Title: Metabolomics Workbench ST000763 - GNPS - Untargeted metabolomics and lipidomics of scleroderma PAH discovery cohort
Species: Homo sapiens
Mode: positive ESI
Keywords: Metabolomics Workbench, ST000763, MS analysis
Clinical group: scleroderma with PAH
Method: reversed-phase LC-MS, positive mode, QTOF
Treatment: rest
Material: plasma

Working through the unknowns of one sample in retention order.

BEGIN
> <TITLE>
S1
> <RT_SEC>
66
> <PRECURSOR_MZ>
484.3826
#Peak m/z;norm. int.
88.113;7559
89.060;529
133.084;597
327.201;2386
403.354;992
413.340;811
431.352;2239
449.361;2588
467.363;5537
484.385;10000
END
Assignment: Composition C24H54NO8+; not identified further. A better scan would help confirm this.

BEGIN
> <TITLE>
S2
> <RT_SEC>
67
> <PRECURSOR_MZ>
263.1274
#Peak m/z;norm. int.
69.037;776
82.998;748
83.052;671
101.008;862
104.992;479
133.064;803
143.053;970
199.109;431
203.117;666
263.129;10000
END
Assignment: Composition C15H19O4+; not identified further.

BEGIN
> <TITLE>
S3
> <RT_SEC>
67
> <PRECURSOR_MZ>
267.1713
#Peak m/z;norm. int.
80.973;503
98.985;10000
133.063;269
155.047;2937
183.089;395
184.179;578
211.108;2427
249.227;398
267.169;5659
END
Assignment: Candidate ion formulas, none certain: C12H28O4P+ (score 0.40, explains 48%).

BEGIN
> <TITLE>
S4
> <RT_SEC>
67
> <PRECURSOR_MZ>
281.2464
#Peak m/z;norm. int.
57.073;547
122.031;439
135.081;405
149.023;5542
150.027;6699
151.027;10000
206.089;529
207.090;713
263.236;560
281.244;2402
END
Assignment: Best ion formula, uncertain: C18H33O2+. A better scan would help confirm this. Much of the strong signal is not assigned to this ion.

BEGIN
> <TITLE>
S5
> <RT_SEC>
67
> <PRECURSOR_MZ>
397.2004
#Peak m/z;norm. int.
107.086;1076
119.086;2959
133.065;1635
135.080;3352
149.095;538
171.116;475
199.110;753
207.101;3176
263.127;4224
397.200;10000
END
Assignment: Best ion formula, uncertain: C24H29O5+. (p = 0.58).
Ranked candidates for C24H30O6 [M+H-H2O]+: Dimethyldibenzylidene sorbitol, Cc1ccc(C2OC3COC(c4ccc(C)c(C)c4)OC3C(C(O)CO)O2)cc1C 0.10; Cc1cc(C)cc(C2OC3COC(c4cc(C)cc(C)c4)OC3C(C(O)CO)O2)c1 0.03; other 0.87
Fragment ions: 107.086: C8H11+; 119.086: C9H11+; 133.065: C9H9O+; 135.080: C9H11O+; 149.095: C10H13O+; 171.116: C13H15+; 207.101: C12H15O3+ loss of C12H14O2; 263.127: C15H19O4+ loss of C9H10O; 397.200: precursor

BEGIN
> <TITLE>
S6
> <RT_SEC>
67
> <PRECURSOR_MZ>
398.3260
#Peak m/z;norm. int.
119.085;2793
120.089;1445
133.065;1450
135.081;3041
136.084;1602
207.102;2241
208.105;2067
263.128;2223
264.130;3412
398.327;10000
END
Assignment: Best ion formula, uncertain: C23H44NO4+.

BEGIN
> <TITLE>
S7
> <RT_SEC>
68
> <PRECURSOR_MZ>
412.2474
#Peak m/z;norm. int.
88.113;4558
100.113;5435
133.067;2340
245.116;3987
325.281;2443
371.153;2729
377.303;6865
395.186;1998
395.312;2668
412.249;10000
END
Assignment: Small ions: 100.113 C6H14N+, 88.113 C5H14N+.

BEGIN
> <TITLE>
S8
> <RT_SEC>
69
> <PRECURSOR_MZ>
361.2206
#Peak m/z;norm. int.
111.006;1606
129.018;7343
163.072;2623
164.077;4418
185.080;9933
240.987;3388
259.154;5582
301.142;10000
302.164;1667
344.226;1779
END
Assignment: Composition C18H33O7+; not identified further.

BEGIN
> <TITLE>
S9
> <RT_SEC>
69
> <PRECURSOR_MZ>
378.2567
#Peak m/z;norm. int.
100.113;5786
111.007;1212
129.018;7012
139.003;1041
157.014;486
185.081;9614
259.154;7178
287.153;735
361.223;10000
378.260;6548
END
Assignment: Small ions: 111.007 C5H3O3+, 100.113 C6H14N+.

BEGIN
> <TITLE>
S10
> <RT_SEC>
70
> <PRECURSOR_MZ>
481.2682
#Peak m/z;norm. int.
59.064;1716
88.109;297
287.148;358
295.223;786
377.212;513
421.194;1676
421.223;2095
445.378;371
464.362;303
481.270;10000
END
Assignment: Best ion formula, uncertain: C28H37N2O5+. This ion alone may not settle the call.

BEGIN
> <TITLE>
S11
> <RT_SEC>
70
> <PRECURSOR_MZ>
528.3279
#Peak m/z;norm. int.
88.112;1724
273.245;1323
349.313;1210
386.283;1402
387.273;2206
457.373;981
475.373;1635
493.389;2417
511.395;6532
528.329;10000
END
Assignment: Small ions: 88.112 C5H14N+.

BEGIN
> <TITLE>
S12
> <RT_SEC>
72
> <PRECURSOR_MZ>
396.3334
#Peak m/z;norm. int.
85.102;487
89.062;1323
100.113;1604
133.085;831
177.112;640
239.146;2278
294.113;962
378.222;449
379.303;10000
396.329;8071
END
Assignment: Best ion formula, uncertain: C20H46NO6+. A better scan would help confirm this.

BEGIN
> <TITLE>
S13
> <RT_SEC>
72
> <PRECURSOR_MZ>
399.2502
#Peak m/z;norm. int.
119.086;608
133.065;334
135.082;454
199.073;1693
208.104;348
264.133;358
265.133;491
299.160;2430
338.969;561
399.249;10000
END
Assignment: Tentatively Tri(butoxyethyl)phosphate, CCCCOCCOP(=O)(OCCOCCCC)OCCOCCCC or a related isomer (C18H39O7P, [M+H]+). (p = 0.70).
Ranked candidates for C18H39O7P [M+H]+: Tri(butoxyethyl)phosphate, CCCCOCCOP(=O)(OCCOCCCC)OCCOCCCC 0.68; tris[1-(2-methylpropoxy)ethyl] phosphate, CC(C)COC(C)OP(=O)(OC(C)OCC(C)C)OC(C)OCC(C)C 0.05; tris(1-propoxypropyl) phosphate, CCCOC(CC)OP(=O)(OC(CC)OCCC)OC(CC)OCCC 0.03; other 0.24
Fragment ions: 119.086: C9H11+; 133.065: C9H9O+; 135.082: C9H11O+; 199.073: C6H16O5P+; 299.160: C12H28O6P+ loss of C6H12O; 399.249: precursor

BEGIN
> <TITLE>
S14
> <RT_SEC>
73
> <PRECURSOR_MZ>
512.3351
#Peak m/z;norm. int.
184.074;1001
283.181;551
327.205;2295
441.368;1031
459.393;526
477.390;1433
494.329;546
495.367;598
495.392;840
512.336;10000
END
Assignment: Best ion formula, uncertain: C24H51NO8P+. A better scan would help confirm this.

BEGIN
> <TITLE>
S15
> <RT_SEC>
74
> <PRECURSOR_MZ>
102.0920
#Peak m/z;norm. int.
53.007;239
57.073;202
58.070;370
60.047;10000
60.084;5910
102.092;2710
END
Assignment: Best ion formula, uncertain: C5H12NO+.
